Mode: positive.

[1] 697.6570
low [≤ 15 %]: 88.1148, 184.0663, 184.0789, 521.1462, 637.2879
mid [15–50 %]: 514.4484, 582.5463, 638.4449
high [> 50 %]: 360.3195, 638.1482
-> Composition C44H86N2NaO2+; not identified further. This ion alone may not settle the call. Eluted at 271 s.

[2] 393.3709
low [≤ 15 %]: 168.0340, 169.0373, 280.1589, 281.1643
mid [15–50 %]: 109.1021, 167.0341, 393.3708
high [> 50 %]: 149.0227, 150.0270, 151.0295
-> Small ions: 109.1021 C8H13+. Formula: undetermined. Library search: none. Eluted at 272 s.

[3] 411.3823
low [≤ 15 %]: 57.0760, 67.0564, 81.0711, 88.1113, 127.1115 [C8H15O+], 267.2636, 351.2558
mid [15–50 %]: 393.3742 [C26H49O2+ loss of H2O]
high [> 50 %]: 109.1018 [C8H13+], 411.3814 [C26H51O3+ (precursor)]
-> Best ion formula, uncertain: C26H51O3+. This scan alone may not settle the call. Eluted at 272 s.

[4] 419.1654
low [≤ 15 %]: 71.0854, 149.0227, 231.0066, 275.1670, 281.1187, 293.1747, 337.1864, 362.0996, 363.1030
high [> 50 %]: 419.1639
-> Losses from the precursor: C4H8 to 363.1030. Small ions: 71.0854 C5H11+. Formula: undetermined. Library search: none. Eluted at 272 s.

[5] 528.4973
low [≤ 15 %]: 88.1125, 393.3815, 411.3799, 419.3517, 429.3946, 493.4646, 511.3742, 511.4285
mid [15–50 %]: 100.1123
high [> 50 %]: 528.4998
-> Formula candidates: C32H66NO4+ (39% of fragment height). If C32H66NO4+: main product ions: 493.4646 C32H61O3+, 429.3946 C26H53O4+. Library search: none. Eluted at 273 s.

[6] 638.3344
low [≤ 15 %]: 453.1212 [C21H27O7P2+ loss of C12H27N], 565.2453 [C29H43O7P2+ loss of C4H11N]
mid [15–50 %]: 509.1834 [C25H35O7P2+ loss of C8H19N], 638.3356 [C33H54NO7P2+ (precursor)]
high [> 50 %]: 621.3083 [C33H51O7P2+ loss of NH3]
-> Best ion formula, uncertain: C33H54NO7P2+. Eluted at 273 s.
Chance of each structure for C33H50O7P2 [M+NH4]+: CC(C)(C)c1ccc(OP2OCC3(CO2)COP(=O)(Oc2ccc(C(C)(C)C)cc2C(C)(C)C)OC3)c(C(C)(C)C)c1: 0.39 | not listed: 0.61

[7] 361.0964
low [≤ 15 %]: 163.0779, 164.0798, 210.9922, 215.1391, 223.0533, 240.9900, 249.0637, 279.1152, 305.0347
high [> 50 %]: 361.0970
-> Best ion formula, uncertain: C15H23O6P2+. May be an in-source fragment. Eluted at 275 s.

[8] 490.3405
low [≤ 15 %]: 83.0872, 249.0678 [C13H14O3P+], 305.1304 [C17H22O3P+ loss of C12H27N]
mid [15–50 %]: 361.1927 [C21H30O3P+ loss of C8H19N], 417.2531
high [> 50 %]: 100.1132, 473.3172 [C29H46O3P+ loss of NH3]
-> Best ion formula, uncertain: C29H49NO3P+. Eluted at 275 s.

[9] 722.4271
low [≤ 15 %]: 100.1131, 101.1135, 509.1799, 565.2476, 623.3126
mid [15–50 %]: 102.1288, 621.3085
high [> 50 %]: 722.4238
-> Small ions: 102.1288 C6H16N+, 100.1131 C6H14N+. Formula candidates: C42H60NO9+ (75% of fragment height). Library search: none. Eluted at 276 s.

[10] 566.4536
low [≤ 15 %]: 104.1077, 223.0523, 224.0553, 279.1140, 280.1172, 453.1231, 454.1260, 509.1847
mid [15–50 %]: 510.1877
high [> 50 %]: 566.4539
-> Best ion formula, uncertain: C30H65NO6P+. Eluted at 278 s.

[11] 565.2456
low [≤ 15 %]: 215.1425 [C15H19O+], 271.2059 [C19H27O+], 279.1140, 335.1786, 397.0587 [C17H19O7P2+ loss of C12H24]
mid [15–50 %]: 223.0517 [C11H12O3P+], 453.1213 [C21H27O7P2+ loss of C8H16]
high [> 50 %]: 509.1847 [C25H35O7P2+ loss of C4H8], 565.2477 [C29H43O7P2+ (precursor)]
-> Best ion formula, uncertain: C29H43O7P2+. Eluted at 279 s.

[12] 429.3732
low [≤ 15 %]: 205.1225 [C13H17O2+]
mid [15–50 %]: 429.3716 [C29H49O2+ (precursor)]
high [> 50 %]: 165.0909 [C10H13O2+]
-> Composition C29H49O2+; not identified further. This scan alone may not settle the call. Eluted at 288 s.

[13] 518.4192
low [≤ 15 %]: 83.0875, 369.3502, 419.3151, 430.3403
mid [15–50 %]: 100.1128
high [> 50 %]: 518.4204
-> Formula candidates: C32H56NO4+ (55% of fragment height). If C32H56NO4+: assigned ions: 419.3151 C26H43O4+, 369.3502 C27H45+, 100.1128 C6H14N+. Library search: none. Eluted at 289 s.

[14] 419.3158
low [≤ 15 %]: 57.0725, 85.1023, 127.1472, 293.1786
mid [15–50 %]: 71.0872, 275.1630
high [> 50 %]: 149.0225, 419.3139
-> Best ion formula, uncertain: C26H43O4+. This ion alone may not settle the call. Eluted at 290 s.

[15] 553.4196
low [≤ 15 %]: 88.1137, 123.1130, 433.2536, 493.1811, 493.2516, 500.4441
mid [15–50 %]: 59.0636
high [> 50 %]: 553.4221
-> Composition C31H57N2O6+; not identified further. This ion alone may not settle the call. Eluted at 290 s.

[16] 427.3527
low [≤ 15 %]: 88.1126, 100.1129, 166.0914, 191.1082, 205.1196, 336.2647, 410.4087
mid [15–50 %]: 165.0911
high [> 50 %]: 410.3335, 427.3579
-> Small ions: 100.1129 C6H14N+, 88.1126 C5H14N+. Formula: undetermined. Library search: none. Eluted at 293 s.

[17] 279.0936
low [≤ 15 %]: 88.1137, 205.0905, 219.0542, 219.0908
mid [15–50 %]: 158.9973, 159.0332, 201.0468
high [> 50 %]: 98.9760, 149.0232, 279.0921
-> Composition C18H16OP+; not identified further. Much of the strong signal is not assigned to this ion. Eluted at 295 s.

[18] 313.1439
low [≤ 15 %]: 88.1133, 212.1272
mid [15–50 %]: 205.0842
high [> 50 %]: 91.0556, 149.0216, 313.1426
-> Composition C19H21O4+; not identified further. This scan alone may not settle the call. Eluted at 295 s.

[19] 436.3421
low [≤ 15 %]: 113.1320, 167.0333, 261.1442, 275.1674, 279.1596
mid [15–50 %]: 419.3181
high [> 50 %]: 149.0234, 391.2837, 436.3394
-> Losses from the precursor: NH3 to 419.3181, C2H7N to 391.2837. Formula: undetermined. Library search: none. Eluted at 295 s.

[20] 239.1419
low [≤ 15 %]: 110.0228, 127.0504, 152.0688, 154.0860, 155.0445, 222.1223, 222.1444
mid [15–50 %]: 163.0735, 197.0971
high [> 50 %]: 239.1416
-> Formula: undetermined. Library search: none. Eluted at 300 s.

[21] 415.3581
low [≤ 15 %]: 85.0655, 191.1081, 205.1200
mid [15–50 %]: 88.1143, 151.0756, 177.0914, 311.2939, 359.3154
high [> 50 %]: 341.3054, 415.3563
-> Composition C28H47O2+; not identified further. This scan alone may not settle the call. Eluted at 300 s.

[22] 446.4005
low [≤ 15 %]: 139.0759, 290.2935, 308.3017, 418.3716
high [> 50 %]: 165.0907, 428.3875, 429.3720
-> Formula candidates: C29H52NO2+ (60% of fragment height). The first would be C29H51NO2 as [M+H]+. If C29H52NO2+: fragments: 429.3720 C29H49O2+, 428.3875 C29H50NO+, 165.0907 C10H13O2+, 139.0759 C8H11O2+. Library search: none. Eluted at 301 s.

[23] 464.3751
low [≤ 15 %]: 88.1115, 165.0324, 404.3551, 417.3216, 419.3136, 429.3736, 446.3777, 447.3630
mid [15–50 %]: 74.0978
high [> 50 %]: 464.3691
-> Losses from the precursor: C2H4O2 to 404.3551. Small ions: 88.1115 C5H14N+. Formula: undetermined. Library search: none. Eluted at 301 s.

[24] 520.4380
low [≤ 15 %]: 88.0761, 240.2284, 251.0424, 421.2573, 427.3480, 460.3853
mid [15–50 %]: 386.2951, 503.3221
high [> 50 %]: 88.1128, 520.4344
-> Small ions: 88.1128 C5H14N+, 88.0761 C4H10NO+. Formula: undetermined. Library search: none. Eluted at 301 s.

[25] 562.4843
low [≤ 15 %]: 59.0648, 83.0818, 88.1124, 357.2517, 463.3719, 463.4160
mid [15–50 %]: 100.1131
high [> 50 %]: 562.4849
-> Small ions: 100.1131 C6H14N+, 88.1124 C5H14N+. Formula candidates: C35H64NO4+ (54% of fragment height). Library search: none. Eluted at 301 s.

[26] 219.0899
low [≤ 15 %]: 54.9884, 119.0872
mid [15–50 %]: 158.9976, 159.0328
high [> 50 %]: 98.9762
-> Likely metal adduct ion. Eluted at 303 s.

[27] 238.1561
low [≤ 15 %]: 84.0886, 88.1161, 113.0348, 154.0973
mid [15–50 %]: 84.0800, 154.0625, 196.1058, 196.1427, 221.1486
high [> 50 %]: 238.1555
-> Best ion formula, uncertain: C12H20N3O2+. This scan alone may not settle the call. Eluted at 303 s.

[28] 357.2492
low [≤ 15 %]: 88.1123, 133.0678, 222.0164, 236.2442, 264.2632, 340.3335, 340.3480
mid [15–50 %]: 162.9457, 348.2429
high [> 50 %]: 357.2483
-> Small ions: 88.1123 C5H14N+. Formula: undetermined. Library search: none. Eluted at 303 s.

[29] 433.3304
low [≤ 15 %]: 57.0730, 71.0877, 85.1016 [C6H13+], 127.1487 [C9H19+], 141.1638 [C10H21+], 275.1642 [C17H23O3+ loss of C10H22O], 289.1813 [C18H25O3+ loss of C9H20O], 307.1914 [C18H27O4+ loss of C9H18]
mid [15–50 %]: 149.0226 [C8H5O3+]
high [> 50 %]: 433.3301 [C27H45O4+ (precursor)]
-> Ion C27H45O4+, likely [M+H]+ of C27H44O4; structure open. Likely class: Benzene and substituted derivatives. Eluted at 303 s.
Chance of each structure for C27H44O4 [M+H]+: 2-O-decyl 1-O-nonyl benzene-1,2-dicarboxylate, CCCCCCCCCCOC(=O)c1ccccc1C(=O)OCCCCCCCCC: 0.30 | CC(C)CCCCCCCOC(=O)c1ccccc1C(=O)OCCCCCCC(C)C: 0.03 | CC(CCCOC(=O)c1ccccc1C(=O)OCCC(C)CC(C)(C)C)CC(C)(C)C (in silico): 0.03 | not listed: 0.64

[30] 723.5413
mid [15–50 %]: 540.4740 [C34H63NNaO2+ loss of C5H14NO4P], 664.4658 [C36H68NNaO6P+ loss of C3H9N]
high [> 50 %]: 723.5377 [C39H77N2NaO6P+ (precursor)]
-> A weak lead: SM 34:2;O2, C39H77N2O6P, [M+Na]+. Eluted at 312 s.

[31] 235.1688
low [≤ 15 %]: 57.0727, 123.0443 [C7H7O2+ loss of C8H16], 133.0652 [C9H9O+ loss of C6H14O], 218.1092
mid [15–50 %]: 179.1060 [C11H15O2+ loss of C4H8]
high [> 50 %]: 235.1695 [C15H23O2+ (precursor)]
-> Tentatively 3,5-Ditert-butyl-4-hydroxybenzaldehyde, CC(C)(C)c1cc(C=O)cc(C(C)(C)C)c1O or a related isomer (C15H22O2, [M+H]+). Eluted at 313 s.
Chance of each structure for C15H22O2 [M+H]+: 3,5-Ditert-butyl-4-hydroxybenzaldehyde, CC(C)(C)c1cc(C=O)cc(C(C)(C)C)c1O: 0.43 | 3,5-Di-tert-butylsalicylaldehyde, CC(C)(C)c1cc(C=O)c(O)c(C(C)(C)C)c1: 0.06 | not listed: 0.51

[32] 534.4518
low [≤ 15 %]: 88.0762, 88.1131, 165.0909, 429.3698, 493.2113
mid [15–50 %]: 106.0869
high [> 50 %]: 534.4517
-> Formula candidates: C33H60NO4+ (64% of fragment height). If C33H60NO4+: fragment formulas: 165.0909 C10H13O2+, 106.0869 C4H12NO2+, 88.1131 C5H14N+, 88.0762 C4H10NO+. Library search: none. Eluted at 319 s.

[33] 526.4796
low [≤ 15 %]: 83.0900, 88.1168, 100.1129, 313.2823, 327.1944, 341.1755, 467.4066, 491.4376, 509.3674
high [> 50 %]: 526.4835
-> Losses from the precursor: C3H9N to 467.4066. Small ions: 100.1129 C6H14N+. Formula candidates: C32H64NO4+ (32% of fragment height). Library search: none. Eluted at 321 s.

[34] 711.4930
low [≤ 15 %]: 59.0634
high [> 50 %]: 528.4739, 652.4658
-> Best ion formula, uncertain: C42H67N2O7+. This ion alone may not settle the call. Eluted at 322 s.

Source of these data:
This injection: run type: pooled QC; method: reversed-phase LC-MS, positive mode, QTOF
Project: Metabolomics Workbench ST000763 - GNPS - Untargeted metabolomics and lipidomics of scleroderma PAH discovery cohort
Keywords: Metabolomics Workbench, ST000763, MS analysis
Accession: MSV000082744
